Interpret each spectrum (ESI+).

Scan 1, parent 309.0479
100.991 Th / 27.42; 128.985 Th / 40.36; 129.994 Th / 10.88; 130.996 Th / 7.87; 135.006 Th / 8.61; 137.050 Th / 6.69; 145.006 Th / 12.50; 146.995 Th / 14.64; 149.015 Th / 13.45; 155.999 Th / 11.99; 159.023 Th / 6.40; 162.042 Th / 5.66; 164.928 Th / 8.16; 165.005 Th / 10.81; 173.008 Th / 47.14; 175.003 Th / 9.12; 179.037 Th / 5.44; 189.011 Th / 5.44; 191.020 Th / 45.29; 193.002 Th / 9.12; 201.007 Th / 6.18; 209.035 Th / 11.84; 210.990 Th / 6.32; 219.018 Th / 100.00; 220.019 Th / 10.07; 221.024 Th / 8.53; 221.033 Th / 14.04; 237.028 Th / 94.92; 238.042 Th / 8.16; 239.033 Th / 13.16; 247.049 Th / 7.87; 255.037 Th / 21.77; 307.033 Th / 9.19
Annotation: Reads as metal adduct ion. Estimated probability 0.73. Retention time: 1.1 min.

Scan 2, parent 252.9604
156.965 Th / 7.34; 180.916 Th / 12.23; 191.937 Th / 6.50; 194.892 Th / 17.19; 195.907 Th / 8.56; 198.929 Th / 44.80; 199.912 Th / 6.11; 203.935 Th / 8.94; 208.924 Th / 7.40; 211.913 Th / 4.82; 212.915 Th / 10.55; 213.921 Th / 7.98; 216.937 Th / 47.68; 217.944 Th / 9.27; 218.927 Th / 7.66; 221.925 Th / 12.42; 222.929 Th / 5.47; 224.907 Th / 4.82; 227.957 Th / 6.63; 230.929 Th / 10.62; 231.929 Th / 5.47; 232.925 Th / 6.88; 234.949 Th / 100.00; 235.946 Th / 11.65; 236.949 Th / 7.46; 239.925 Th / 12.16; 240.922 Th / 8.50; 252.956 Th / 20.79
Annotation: Reads as inorganic or metal-containing ion. A better scan would help confirm this. Estimated probability 0.78. Retention time: 0.6 min.

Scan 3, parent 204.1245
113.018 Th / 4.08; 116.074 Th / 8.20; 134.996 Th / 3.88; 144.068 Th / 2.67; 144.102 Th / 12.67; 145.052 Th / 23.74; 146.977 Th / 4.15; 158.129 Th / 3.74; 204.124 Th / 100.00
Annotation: Best ion formula, uncertain: C9H18NO4+. Retention time: 0.9 min.

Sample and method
Organism listed for the study: Mus musculus
Acquired on: maXis 4G
This injection: clinical group: diseased lung; material: lung tissue
Dataset: Subset of metabolome from diseased human lung for protocol example
